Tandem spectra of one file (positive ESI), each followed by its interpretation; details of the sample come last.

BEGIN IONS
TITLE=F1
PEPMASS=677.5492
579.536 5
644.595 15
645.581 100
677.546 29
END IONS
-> Reads as inorganic or metal-containing ion. A better scan would help confirm this. It comes off at 8.4 min.

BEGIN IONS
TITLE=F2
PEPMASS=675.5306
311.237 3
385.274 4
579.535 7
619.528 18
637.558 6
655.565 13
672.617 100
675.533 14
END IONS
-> Reads as inorganic or metal-containing ion. It comes off at 8.4 min.

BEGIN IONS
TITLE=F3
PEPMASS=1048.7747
184.074 12 C5H15NO4P+
738.542 1 C42H77NO7P+
1045.427 5
1046.846 1
1048.772 100 C64H107NO8P+ (precursor)
END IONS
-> Tentative composition C64H107NO8P+. It comes off at 8.6 min.

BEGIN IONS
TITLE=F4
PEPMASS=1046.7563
125.000 1 C2H6O4P+
184.073 17 C5H15NO4P+
184.961 1
550.331 1
718.513 1
736.530 1
859.661 1 C52H92O7P+ loss of C12H13NO
946.732 2
983.656 1
1023.762 2
1042.730 4
1043.419 11
1046.757 100 C64H105NO8P+ (precursor)
END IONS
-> Ion C64H105NO8P+, likely [M+H]+ of C64H104NO8P; structure open. It comes off at 8.2 min.

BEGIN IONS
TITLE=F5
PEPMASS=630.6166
252.270 4 C17H34N+
262.253 9 C18H32N+
264.268 52 C18H34N+
282.281 7 C18H36NO+
294.281 4 C19H36NO+
516.516 20 C35H66NO+ loss of C7H14O
534.525 93 C35H68NO2+ loss of C7H12
612.610 7 C42H78NO+ loss of H2O
630.617 100 C42H80NO2+ (precursor)
END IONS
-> Tentative composition C42H80NO2+. Class: Sphingolipids. It comes off at 8.5 min.

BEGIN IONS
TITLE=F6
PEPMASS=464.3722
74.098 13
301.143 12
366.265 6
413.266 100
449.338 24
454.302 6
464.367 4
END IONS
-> Tentative composition C28H50NO4+. A better scan would help confirm this. Much of the strong signal is not assigned to this ion. It comes off at 8.8 min.

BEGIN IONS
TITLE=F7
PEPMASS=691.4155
301.141 37 C16H22NaO4+
341.305 6 C21H41O3+
365.306 5 C23H41O3+
369.336 5 C23H45O3+
413.267 100 C24H38NaO4+
492.403 6
551.499 4
631.566 17
666.609 16
691.415 31 C40H60NaO8+ (precursor)
END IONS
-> Ion C40H60NaO8+, likely [M+Na]+ of C40H60O8; structure open. It comes off at 8.5 min.
Possible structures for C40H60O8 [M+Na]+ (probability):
CCC(C)C(=O)c1c(O)c(CC=C(C)C)c(O)c(C(CCCCC(C)C)c2c(O)c(CC=C(C)C)c(O)c(C(O)C(C)CC)c2O)c1O (in silico), p=14%
other, p=86%

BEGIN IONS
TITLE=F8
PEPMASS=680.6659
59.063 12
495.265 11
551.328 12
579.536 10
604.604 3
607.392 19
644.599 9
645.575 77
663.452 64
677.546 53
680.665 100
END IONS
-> Reads as inorganic or metal-containing ion. A better scan would help confirm this. It comes off at 8.5 min.

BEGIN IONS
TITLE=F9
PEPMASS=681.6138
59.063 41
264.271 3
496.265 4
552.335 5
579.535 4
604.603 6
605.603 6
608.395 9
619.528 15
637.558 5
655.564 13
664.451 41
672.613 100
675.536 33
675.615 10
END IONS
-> Ion formula C41H81N2O5+; adduct and structure open. Another ion of the same compound would help confirm this. It comes off at 8.4 min.

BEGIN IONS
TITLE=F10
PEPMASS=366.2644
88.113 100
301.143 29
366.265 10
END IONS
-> Tentative composition C21H36NO4+. May be an in-source fragment. It comes off at 8.8 min.

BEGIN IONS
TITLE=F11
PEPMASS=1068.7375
863.693 1
885.672 14
886.675 1
1009.666 23 C61H95NaO8P+ loss of C3H9N
1010.665 1 C60H94NNaO8P+ loss of C4H10
1046.763 11
1047.765 4
1048.769 2
1058.744 2
1065.327 2
1068.739 100 C64H104NNaO8P+ (precursor)
END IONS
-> Ion C64H104NNaO8P+, likely [M+Na]+ of C64H104NO8P; structure open. It comes off at 8.2 min.

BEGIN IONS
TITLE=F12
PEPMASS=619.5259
313.274 16 C19H37O3+
327.289 3
341.305 18 C21H41O3+
579.536 100
614.572 13
619.527 98 C37H72NaO5+ (precursor)
END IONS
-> Tentative composition C37H72NaO5+. It comes off at 8.4 min.

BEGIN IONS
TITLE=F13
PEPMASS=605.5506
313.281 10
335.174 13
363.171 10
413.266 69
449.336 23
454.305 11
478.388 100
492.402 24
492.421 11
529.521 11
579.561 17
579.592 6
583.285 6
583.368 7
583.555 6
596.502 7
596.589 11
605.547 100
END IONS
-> Tentative composition C37H74NaO4+. Another ion of the same compound would help confirm this. Much of the strong signal is not assigned to this ion. It comes off at 8.8 min.

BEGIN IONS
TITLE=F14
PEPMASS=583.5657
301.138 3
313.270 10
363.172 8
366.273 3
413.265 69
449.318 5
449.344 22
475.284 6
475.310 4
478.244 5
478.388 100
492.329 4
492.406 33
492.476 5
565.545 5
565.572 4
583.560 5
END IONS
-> Tentative composition C37H75O4+. A better scan would help confirm this. Much of the strong signal is not assigned to this ion. It comes off at 8.8 min.

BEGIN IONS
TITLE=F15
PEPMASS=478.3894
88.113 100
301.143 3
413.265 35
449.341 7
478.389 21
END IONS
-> Tentative composition C29H52NO4+. A better scan would help confirm this. It comes off at 8.8 min.

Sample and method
Organism or sample type: Mus musculus
Method: QTOF positive mode
Sex: male
Material: retinal tissue
Time: 1 year old
Project: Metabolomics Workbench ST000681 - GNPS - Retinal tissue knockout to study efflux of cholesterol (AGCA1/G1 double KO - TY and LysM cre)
Keywords: Metabolomics Workbench, ST000681, MS analysis
Accession: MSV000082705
